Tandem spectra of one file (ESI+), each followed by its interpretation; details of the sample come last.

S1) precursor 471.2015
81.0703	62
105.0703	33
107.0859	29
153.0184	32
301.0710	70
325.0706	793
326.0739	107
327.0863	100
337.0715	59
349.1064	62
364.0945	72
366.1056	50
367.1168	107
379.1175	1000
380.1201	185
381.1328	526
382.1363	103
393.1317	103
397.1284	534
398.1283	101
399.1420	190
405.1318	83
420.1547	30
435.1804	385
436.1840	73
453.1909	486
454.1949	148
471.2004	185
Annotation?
Low-mass fragments fit 81.0703 C6H9+. Observed at 254 s.

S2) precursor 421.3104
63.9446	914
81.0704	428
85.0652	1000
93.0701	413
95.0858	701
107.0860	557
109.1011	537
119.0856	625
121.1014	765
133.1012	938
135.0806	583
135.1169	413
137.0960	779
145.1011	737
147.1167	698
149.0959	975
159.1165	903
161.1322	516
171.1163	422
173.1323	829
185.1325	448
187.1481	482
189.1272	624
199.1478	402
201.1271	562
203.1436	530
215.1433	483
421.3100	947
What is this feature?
Low-mass fragments fit 173.1323 C13H17+, 161.1322 C12H17+, 149.0959 C10H13O+, 137.0960 C9H13O+, 135.0806 C9H11O+, 119.0856 C9H11+, 109.1011 C8H13+, 107.0860 C8H11+, 95.0858 C7H11+, 93.0701 C7H9+, 85.0652 C5H9O+, 81.0704 C6H9+. Observed at 283 s.

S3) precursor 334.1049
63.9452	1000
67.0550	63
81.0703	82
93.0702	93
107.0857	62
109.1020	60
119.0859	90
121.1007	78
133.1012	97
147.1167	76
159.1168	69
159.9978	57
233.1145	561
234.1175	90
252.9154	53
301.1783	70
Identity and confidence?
Low-mass fragments fit 119.0859 C9H11+, 107.0857 C8H11+, 93.0702 C7H9+, 81.0703 C6H9+. Observed at 287 s.

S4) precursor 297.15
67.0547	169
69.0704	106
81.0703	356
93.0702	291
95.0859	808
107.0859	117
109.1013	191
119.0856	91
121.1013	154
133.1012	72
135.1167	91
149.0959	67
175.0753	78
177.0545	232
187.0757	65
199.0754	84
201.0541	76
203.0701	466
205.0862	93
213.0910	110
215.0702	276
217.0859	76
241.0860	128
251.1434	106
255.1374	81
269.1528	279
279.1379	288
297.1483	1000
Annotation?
Low-mass fragments fit 149.0959 C10H13O+, 119.0856 C9H11+, 109.1013 C8H13+, 107.0859 C8H11+, 95.0859 C7H11+, 93.0702 C7H9+, 81.0703 C6H9+, 69.0704 C5H9+, 67.0547 C5H7+. Observed at 293 s.

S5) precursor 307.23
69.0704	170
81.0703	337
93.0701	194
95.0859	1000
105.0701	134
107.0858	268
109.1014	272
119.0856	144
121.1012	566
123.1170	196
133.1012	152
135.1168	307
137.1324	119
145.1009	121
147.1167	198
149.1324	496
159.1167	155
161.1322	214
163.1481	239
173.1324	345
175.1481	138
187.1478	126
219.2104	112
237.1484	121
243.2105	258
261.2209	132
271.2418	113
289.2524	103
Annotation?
Low-mass fragments fit 107.0858 C8H11+, 105.0701 C8H9+, 95.0859 C7H11+, 93.0701 C7H9+, 81.0703 C6H9+, 69.0704 C5H9+. Observed at 306 s.

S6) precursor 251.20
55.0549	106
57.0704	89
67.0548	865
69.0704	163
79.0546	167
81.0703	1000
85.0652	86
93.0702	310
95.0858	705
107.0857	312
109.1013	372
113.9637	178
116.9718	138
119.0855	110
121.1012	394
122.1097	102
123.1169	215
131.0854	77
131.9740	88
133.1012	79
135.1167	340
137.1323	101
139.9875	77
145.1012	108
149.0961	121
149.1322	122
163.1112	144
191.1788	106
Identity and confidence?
Low-mass fragments fit 149.0961 C10H13O+, 137.1323 C10H17+, 119.0855 C9H11+, 109.1013 C8H13+, 107.0857 C8H11+, 95.0858 C7H11+, 93.0702 C7H9+, 85.0652 C5H9O+, 81.0703 C6H9+, 79.0546 C6H7+, 69.0704 C5H9+, 67.0548 C5H7+, 57.0704 C4H9+. Observed at 307 s.

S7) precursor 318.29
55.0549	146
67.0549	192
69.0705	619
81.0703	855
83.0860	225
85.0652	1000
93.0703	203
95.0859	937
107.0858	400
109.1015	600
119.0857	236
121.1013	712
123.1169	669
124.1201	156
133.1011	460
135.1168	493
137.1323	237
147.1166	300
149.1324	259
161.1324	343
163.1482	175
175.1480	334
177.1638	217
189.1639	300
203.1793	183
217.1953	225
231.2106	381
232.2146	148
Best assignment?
Low-mass fragments fit 163.1482 C12H19+, 161.1324 C12H17+, 137.1323 C10H17+, 119.0857 C9H11+, 109.1015 C8H13+, 107.0858 C8H11+, 95.0859 C7H11+, 93.0703 C7H9+, 85.0652 C5H9O+, 83.0860 C6H11+, 81.0703 C6H9+, 69.0705 C5H9+, 67.0549 C5H7+. Observed at 347 s.

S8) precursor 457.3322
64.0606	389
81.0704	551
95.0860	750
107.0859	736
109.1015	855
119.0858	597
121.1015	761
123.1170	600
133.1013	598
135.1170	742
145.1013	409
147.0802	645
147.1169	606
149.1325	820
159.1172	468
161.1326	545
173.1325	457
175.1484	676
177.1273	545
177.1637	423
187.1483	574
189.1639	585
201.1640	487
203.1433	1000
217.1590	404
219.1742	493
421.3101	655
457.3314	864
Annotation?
Low-mass fragments fit 173.1325 C13H17+, 161.1326 C12H17+, 147.0802 C10H11O+, 119.0858 C9H11+, 109.1015 C8H13+, 107.0859 C8H11+, 95.0860 C7H11+, 81.0704 C6H9+. Observed at 351 s.

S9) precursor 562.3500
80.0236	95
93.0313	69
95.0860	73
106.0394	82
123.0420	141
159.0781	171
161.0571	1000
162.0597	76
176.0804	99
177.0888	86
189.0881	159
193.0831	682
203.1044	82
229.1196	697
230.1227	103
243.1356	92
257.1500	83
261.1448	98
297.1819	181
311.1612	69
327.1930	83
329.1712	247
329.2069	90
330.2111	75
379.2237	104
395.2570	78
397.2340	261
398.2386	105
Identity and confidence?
Low-mass fragments fit 95.0860 C7H11+. Observed at 356 s.

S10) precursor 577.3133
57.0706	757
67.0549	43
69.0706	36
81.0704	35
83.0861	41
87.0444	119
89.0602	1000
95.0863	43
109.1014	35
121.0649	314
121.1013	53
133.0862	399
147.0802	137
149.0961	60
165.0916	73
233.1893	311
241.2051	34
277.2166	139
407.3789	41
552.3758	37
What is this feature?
Low-mass fragments fit 165.0916 C10H13O2+, 149.0961 C10H13O+, 147.0802 C10H11O+, 121.0649 C8H9O+, 89.0602 C4H9O2+, 87.0444 C4H7O2+. Observed at 361 s.

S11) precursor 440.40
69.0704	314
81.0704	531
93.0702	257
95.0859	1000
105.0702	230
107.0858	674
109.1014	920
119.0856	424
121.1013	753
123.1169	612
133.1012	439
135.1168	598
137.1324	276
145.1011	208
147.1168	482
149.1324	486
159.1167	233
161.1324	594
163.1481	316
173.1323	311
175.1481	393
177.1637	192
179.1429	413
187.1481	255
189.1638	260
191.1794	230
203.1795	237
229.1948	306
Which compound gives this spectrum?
Low-mass fragments fit 173.1323 C13H17+, 163.1481 C12H19+, 161.1324 C12H17+, 137.1324 C10H17+, 119.0856 C9H11+, 109.1014 C8H13+, 107.0858 C8H11+, 105.0702 C8H9+, 95.0859 C7H11+, 93.0702 C7H9+, 81.0704 C6H9+, 69.0704 C5H9+. Observed at 397 s.

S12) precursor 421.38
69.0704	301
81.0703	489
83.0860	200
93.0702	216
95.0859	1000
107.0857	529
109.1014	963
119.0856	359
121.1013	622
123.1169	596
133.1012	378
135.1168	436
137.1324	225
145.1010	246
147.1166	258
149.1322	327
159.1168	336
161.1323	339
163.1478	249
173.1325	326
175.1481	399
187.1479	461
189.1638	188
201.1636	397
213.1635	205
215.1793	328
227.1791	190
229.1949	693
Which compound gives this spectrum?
Low-mass fragments fit 173.1325 C13H17+, 163.1478 C12H19+, 161.1323 C12H17+, 137.1324 C10H17+, 119.0856 C9H11+, 109.1014 C8H13+, 107.0857 C8H11+, 95.0859 C7H11+, 93.0702 C7H9+, 83.0860 C6H11+, 81.0703 C6H9+, 69.0704 C5H9+. Observed at 397 s.

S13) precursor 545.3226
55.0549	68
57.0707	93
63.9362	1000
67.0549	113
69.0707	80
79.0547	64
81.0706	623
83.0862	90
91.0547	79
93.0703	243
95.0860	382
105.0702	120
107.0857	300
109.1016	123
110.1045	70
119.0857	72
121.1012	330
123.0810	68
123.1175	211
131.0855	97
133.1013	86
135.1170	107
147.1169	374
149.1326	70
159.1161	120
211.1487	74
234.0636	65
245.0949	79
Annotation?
Low-mass fragments fit 131.0855 C10H11+, 123.0810 C8H11O+, 119.0857 C9H11+, 109.1016 C8H13+, 107.0857 C8H11+, 105.0702 C8H9+, 95.0860 C7H11+, 93.0703 C7H9+, 91.0547 C7H7+, 83.0862 C6H11+, 79.0547 C6H7+, 67.0549 C5H7+. Observed at 410 s.

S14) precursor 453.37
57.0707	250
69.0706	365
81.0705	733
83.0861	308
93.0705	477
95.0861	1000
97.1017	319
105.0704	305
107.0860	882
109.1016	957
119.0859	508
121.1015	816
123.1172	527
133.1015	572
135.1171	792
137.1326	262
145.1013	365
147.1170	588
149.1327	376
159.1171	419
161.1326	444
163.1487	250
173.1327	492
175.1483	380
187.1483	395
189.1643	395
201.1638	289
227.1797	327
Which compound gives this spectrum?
Low-mass fragments fit 173.1327 C13H17+, 163.1487 C12H19+, 161.1326 C12H17+, 137.1326 C10H17+, 119.0859 C9H11+, 109.1016 C8H13+, 107.0860 C8H11+, 105.0704 C8H9+, 97.1017 C7H13+, 95.0861 C7H11+, 93.0705 C7H9+, 83.0861 C6H11+, 81.0705 C6H9+. Observed at 410 s.

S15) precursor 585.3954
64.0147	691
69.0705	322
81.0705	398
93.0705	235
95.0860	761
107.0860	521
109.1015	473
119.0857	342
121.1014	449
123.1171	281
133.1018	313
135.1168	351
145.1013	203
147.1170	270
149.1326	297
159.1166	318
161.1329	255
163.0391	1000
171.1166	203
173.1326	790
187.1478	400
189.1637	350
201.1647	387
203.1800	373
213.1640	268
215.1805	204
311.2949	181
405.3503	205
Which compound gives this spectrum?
Low-mass fragments fit 173.1326 C13H17+, 171.1166 C13H15+, 161.1329 C12H17+, 119.0857 C9H11+, 109.1015 C8H13+, 107.0860 C8H11+, 95.0860 C7H11+, 93.0705 C7H9+, 81.0705 C6H9+, 69.0705 C5H9+. Observed at 416 s.

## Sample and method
Organism or sample type: Euphorbiaceae
Acquired on: Q-Exactive Plus
Preparation in this study: Crude EtOAc extracts of plant material; Q-Exactive Plus, data-dependent MS2, positive ionisation mode.
Material: plant crude extract
Method: Q-Exactive Plus, ddMS2, positive mode
Setting: New Caledonia
Extract: ethyl acetate
Data set: New Caledonian Euphorbiaceae part1
